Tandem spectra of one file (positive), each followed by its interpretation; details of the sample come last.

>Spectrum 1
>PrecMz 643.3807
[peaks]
[120.080,5.9] [C8H10N+]
[127.086,20.5] [C6H11N2O+]
[155.080,57.6] [C7H11N2O2+]
[178.134,25.3]
[183.148,100.0] [C10H19N2O+]
[184.152,11.3]
[206.129,20.9]
[211.144,84.9] [C11H19N2O2+]
[212.148,7.8]
[215.140,7.0] [C15H19O+]
[217.133,19.3] [C13H17N2O+]
[227.106,10.7] [C15H15O2+]
[229.154,16.9] [C11H21N2O3+]
[230.116,19.8] [C14H16NO2+]
[244.129,33.6]
[245.129,18.6] [C19H17+]
[245.185,16.0] [C12H25N2O3+]
[274.157,8.4] [C20H20N+]
[284.142,24.6]
[284.199,6.8] [C19H26NO+]
[291.219,22.4]
[302.152,12.8] [C21H20NO+]
[319.214,35.3] [C22H27N2+]
[326.207,8.1]
[337.224,11.5] [C22H29N2O+]
[342.238,92.9]
[343.241,14.6]
[365.221,9.2] [C23H29N2O2+]
[371.209,11.4]
[399.202,19.5] [C21H27N4O4+]
[400.205,6.5]
[484.289,12.3]
[489.300,6.9]
[512.288,15.2] [C32H38N3O3+]
[532.241,15.3]
[643.383,16.8] [precursor]
Annotation: [M+H]+ of C33H50N6O7; a weak lead is CCC(C)C(NC(=O)C1CCCN1C(=O)C(Cc1ccccc1)NC(=O)C1CCCN1C(=O)CN)C(=O)NC(CC(C)C)C(=O)O or something close to it. Likely class: Polypeptides. Eluted at 5.0 min.
Chance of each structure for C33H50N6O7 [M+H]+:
CCC(C)C(NC(=O)C(NC(=O)C1CCCN1C(=O)C(Cc1ccccc1)NC(=O)C1CCCN1C(=O)CN)C(C)CC)C(=O)O 0.09
CCC(C)C(NC(=O)C1CCCN1C(=O)C(Cc1ccccc1)NC(=O)C1CCCN1C(=O)CN)C(=O)NC(CC(C)C)C(=O)O 0.03
not listed 0.88

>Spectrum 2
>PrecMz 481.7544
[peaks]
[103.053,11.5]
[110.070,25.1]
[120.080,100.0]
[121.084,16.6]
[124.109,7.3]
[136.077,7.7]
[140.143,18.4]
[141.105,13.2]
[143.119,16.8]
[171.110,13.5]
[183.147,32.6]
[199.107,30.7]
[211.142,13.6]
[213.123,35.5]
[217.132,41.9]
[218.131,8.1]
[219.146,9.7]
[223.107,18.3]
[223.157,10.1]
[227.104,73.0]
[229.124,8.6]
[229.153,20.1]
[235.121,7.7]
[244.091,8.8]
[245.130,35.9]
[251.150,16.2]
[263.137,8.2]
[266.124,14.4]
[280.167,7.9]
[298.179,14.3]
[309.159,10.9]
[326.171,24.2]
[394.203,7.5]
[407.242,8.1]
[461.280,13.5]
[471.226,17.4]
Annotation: Fragments with one fitting formula: 140.143 C9H18N+, 120.080 C8H10N+. No confident formula. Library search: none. Eluted at 5.0 min.

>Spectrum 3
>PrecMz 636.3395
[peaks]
[116.070,10.8] [C5H10NO2+]
[120.081,12.6] [C8H10N+]
[136.077,7.6]
[148.061,7.8] [C6H6N5+]
[155.083,10.4]
[183.148,24.6] [C10H19N2O+]
[199.114,8.6]
[211.146,8.1] [C16H19+]
[213.086,8.1] [C9H13N2O4+]
[213.125,12.6] [C15H17O+]
[215.137,11.0] [C10H19N2O3+]
[217.132,17.1] [C13H17N2O+]
[218.129,7.8]
[227.103,24.3] [C10H15N2O4+]
[229.156,20.2]
[230.112,29.4] [C9H16N3O4+]
[233.128,100.0] [C13H17N2O2+]
[233.166,14.5]
[234.133,25.3]
[244.129,11.2]
[245.124,16.3]
[261.122,59.4] [C14H17N2O3+]
[261.159,9.7] [C15H21N2O2+]
[262.126,18.2]
[263.136,8.1]
[279.134,19.0]
[326.174,16.6] [C20H24NO3+]
[337.223,10.2]
[340.160,7.7] [C14H22N5O5+]
[342.185,9.3] [C24H24NO+]
[344.177,8.8] [C15H26N3O6+]
[365.221,8.9]
[376.186,31.4]
[439.254,6.6]
[554.315,6.6] [C31H44N3O6+ loss of C3H2N2O]
[583.326,8.2]
Annotation: C34H46N5O7+; most likely C34H45N5O7 as [M+H]+. No structure assigned. This scan alone may not settle the call. Eluted at 5.0 min.

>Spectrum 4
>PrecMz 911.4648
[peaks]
[129.101,1.1] [C6H13N2O+]
[183.145,0.9] [C8H20N2NaO+]
[211.143,1.4]
[215.139,3.2]
[217.123,2.9]
[229.155,3.6]
[230.113,3.8]
[244.130,3.1]
[245.121,2.0]
[261.121,1.1]
[286.199,1.0]
[312.193,1.1]
[325.178,1.2]
[326.212,1.3]
[329.183,1.2]
[340.174,1.0]
[341.186,0.9]
[358.201,1.2]
[360.192,1.5]
[383.230,0.9]
[405.199,1.1]
[440.254,1.2]
[453.250,0.9]
[583.316,1.4]
[590.306,1.0]
[595.321,1.1]
[649.321,0.9]
[653.356,0.9]
[798.385,4.4]
[799.382,3.4]
[852.488,1.4]
[853.488,1.2]
[907.528,1.3]
[908.502,2.5]
[909.494,1.4]
[911.461,100.0] [precursor]
Annotation: C46H64N8NaO10+; most likely C46H64N8O10 as [M+Na]+. No structure assigned. Likely class: Carboxylic acids and derivatives. This ion alone may not settle the call. Eluted at 5.0 min.

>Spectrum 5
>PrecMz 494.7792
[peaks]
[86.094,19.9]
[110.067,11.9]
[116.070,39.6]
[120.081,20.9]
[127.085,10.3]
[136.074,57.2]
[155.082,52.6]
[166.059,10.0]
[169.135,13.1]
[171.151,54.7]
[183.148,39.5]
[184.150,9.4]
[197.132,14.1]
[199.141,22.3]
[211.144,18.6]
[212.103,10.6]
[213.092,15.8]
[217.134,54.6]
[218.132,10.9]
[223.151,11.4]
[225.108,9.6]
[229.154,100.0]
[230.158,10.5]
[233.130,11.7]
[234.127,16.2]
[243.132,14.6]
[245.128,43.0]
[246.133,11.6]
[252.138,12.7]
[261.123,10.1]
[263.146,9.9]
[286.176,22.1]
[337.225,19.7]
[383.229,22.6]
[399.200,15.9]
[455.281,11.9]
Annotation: Fragments with one fitting formula: 120.081 C8H10N+, 116.070 C5H10NO2+. No confident formula. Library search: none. Eluted at 5.1 min.

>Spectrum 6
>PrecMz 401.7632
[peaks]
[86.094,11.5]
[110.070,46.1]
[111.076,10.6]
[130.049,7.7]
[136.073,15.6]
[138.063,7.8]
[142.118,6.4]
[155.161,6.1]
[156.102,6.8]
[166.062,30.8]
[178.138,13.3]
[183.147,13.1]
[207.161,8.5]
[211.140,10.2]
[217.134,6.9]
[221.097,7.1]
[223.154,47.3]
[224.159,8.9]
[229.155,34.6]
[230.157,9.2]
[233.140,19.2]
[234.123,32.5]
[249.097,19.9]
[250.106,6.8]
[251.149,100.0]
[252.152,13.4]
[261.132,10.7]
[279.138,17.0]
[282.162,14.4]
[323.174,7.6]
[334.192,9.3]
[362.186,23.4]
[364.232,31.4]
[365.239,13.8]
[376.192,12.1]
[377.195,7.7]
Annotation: Fragments with one fitting formula: 156.102 C8H14NO2+. No confident formula. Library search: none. Eluted at 5.1 min.

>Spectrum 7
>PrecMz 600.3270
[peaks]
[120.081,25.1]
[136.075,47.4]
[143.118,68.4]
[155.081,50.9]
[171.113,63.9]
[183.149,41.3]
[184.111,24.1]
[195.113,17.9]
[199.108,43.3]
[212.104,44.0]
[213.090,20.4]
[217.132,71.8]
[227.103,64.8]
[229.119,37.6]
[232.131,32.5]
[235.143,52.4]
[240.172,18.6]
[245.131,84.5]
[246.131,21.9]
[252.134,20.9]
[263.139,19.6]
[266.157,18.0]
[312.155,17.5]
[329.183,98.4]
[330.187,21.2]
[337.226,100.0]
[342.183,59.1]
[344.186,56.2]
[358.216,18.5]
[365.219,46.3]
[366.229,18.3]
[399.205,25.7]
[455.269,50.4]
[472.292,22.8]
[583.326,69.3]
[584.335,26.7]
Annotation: Fragments with one fitting formula: 143.118 C7H15N2O+, 120.081 C8H10N+. No confident formula. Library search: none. Eluted at 5.1 min.

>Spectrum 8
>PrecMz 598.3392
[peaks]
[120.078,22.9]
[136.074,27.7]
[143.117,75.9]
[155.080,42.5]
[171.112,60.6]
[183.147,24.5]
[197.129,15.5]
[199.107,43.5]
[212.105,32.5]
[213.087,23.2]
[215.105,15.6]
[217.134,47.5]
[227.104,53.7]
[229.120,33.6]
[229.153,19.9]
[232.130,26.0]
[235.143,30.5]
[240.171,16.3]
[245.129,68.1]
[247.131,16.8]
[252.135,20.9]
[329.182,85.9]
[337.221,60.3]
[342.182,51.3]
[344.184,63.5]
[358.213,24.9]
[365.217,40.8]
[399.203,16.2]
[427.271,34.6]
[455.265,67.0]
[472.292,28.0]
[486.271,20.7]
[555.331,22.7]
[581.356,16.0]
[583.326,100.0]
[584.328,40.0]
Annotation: Losses from the precursor: HNCO to 555.331. No confident formula. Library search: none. Eluted at 5.1 min.

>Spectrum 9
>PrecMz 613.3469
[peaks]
[120.079,13.9] [C8H10N+]
[136.074,5.9] [C8H10NO+]
[169.134,17.7] [C9H17N2O+]
[173.129,23.1]
[195.113,9.3]
[197.129,33.4]
[198.133,6.3]
[199.110,5.4] [C14H15O+]
[201.125,22.5] [C14H17O+]
[209.095,5.5] [C15H13O+]
[211.147,6.5] [C16H19+]
[212.105,11.4] [C14H14NO+]
[217.136,9.5]
[227.106,13.2] [C15H15O2+]
[229.117,8.2] [C10H17N2O4+]
[229.158,9.6] [C16H21O+]
[245.115,100.0] [C15H17O3+]
[246.118,15.3]
[296.199,33.7] [C20H26NO+]
[297.201,7.3]
[342.184,25.3] [C12H28N3O8+]
[343.185,6.9]
[344.187,15.2] [C13H30NO9+]
[355.162,7.3]
[358.218,5.5]
[393.251,6.8]
[395.266,11.7]
[427.272,13.3] [C17H39N4O8+]
[455.270,19.4]
[456.269,6.8]
[472.292,8.4]
[486.274,5.3] [C23H40N3O8+]
[492.324,8.0] [C23H46N3O8+]
[555.329,7.0]
[583.328,29.5] [C28H47N4O9+ loss of CH2O]
[584.338,10.9]
Annotation: Ion formula probably C29H49N4O10+. Eluted at 5.1 min.

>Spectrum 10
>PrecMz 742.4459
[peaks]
[120.080,14.4] [C8H10N+]
[127.086,15.7] [C6H11N2O+]
[155.082,41.0] [C7H11N2O2+]
[169.132,8.3] [C9H17N2O+]
[183.149,64.1] [C10H19N2O+]
[184.155,8.2]
[211.144,100.0] [C11H19N2O2+]
[212.145,10.3]
[215.140,17.4]
[217.133,14.9] [C13H17N2O+]
[229.154,22.4] [C11H21N2O3+]
[230.111,20.2]
[231.170,37.0] [C11H23N2O3+]
[244.129,14.0]
[245.125,22.8]
[268.167,8.2] [C18H22NO+]
[274.156,11.2] [C20H20N+]
[284.135,27.4]
[302.150,29.3]
[324.227,54.4] [C17H30N3O3+]
[358.211,11.5]
[360.187,8.2]
[365.216,8.7]
[371.207,11.3]
[399.204,32.7]
[441.307,88.2]
[442.309,21.6]
[484.292,26.6]
[485.291,9.5] [C23H41N4O7+]
[512.289,24.3] [C25H42N3O8+]
[513.287,12.3] [C24H41N4O8+]
[588.372,8.1]
[597.371,19.0]
[625.370,42.1]
[626.368,18.1]
[742.450,51.3] [precursor]
Annotation: [M+H]+ of C38H59N7O8; a weak lead is CCC(C)C(NC(=O)C(NC(=O)C1CCCN1C(=O)C(Cc1ccccc1)NC(=O)C1CCCN1C(=O)CN)C(C)CC)C(=O)NC(C(=O)O)C(C)C or something close to it. Likely class: Polypeptides. Eluted at 5.2 min.
Chance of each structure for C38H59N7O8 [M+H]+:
CCC(C)C(NC(=O)C(NC(=O)C1CCCN1C(=O)C(Cc1ccccc1)NC(=O)C1CCCN1C(=O)CN)C(C)CC)C(=O)NC(C(=O)O)C(C)C 0.23
CCC(C)C(NC(=O)C1CCCN1C(=O)C(Cc1ccccc1)NC(=O)C1CCCN1C(=O)CN)C(=O)NC(CC(C)C)C(=O)NC(C(=O)O)C(C)C 0.16
not listed 0.61

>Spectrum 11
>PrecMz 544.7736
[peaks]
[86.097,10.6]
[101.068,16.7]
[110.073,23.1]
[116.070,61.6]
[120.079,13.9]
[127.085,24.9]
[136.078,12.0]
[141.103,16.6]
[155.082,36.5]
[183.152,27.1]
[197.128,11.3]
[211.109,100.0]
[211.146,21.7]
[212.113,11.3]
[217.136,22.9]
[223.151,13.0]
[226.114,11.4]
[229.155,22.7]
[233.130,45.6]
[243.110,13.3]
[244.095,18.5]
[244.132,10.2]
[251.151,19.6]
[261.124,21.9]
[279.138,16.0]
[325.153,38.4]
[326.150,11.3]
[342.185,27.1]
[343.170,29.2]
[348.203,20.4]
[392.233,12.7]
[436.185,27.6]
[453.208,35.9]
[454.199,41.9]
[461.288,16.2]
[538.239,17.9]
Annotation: Fragments with one fitting formula: 116.070 C5H10NO2+, 86.097 C5H12N+. No confident formula. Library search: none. Eluted at 5.2 min.

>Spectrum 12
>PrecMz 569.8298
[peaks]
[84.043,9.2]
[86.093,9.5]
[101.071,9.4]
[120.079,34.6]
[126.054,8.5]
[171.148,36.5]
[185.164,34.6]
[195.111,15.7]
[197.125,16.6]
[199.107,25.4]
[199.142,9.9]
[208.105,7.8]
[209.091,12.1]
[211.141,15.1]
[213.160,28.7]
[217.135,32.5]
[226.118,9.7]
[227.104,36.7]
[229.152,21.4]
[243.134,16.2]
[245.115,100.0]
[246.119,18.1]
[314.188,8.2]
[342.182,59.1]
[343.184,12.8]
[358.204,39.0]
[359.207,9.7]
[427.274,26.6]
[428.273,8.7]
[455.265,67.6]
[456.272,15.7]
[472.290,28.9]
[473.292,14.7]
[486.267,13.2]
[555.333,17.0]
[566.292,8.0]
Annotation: Fragments with one fitting formula: 101.071 C4H9N2O+. No confident formula. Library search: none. Eluted at 5.2 min.

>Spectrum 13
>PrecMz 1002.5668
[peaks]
[136.074,4.9] [C8H10NO+]
[213.158,6.1] [C11H21N2O2+]
[217.133,8.3] [C13H17N2O+]
[229.156,21.5] [C16H21O+]
[245.129,6.2]
[261.127,4.0]
[286.177,8.1]
[376.223,8.6]
[380.194,4.3]
[383.230,100.0]
[384.233,17.4]
[399.205,6.5]
[408.194,5.3]
[473.274,5.1]
[530.300,5.8]
[592.354,6.7]
[620.353,8.2]
[627.354,48.6]
[628.353,16.2]
[790.414,15.1]
[791.420,8.4]
[1002.568,45.3] [precursor]
Annotation: C52H76N9O11+; most likely C52H75N9O11 as [M+H]+. No structure assigned. Eluted at 5.3 min.

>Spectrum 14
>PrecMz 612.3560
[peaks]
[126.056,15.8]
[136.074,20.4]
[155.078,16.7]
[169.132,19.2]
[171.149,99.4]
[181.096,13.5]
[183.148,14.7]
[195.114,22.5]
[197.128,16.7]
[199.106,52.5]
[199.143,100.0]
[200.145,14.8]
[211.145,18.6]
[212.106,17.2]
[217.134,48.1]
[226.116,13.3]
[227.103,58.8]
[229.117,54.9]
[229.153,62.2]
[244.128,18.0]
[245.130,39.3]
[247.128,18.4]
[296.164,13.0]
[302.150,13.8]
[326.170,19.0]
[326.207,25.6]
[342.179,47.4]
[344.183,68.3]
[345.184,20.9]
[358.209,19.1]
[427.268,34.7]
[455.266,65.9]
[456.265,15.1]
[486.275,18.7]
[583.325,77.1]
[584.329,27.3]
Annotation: Fragments with one fitting formula: 171.149 C9H19N2O+. No confident formula. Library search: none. Eluted at 5.3 min.

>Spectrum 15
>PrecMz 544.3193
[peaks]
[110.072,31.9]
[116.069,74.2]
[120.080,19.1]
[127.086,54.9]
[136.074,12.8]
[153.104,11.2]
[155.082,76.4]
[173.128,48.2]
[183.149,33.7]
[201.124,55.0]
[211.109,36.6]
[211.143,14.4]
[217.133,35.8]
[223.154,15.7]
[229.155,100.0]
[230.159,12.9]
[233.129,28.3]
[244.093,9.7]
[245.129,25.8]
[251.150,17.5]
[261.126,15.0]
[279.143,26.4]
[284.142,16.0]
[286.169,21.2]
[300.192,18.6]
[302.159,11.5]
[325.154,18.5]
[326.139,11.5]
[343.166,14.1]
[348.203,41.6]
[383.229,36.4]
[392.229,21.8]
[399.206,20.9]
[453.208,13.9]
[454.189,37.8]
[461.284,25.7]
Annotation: Fragments with one fitting formula: 120.080 C8H10N+, 116.069 C5H10NO2+. No confident formula. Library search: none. Eluted at 5.3 min.

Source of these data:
Organism: Staphylococcus aureus
Mass spectrometer: impact
Time: 4.50 h
Strain: D592
Medium: CA-MHB
Method: positive polarity, MS2
Data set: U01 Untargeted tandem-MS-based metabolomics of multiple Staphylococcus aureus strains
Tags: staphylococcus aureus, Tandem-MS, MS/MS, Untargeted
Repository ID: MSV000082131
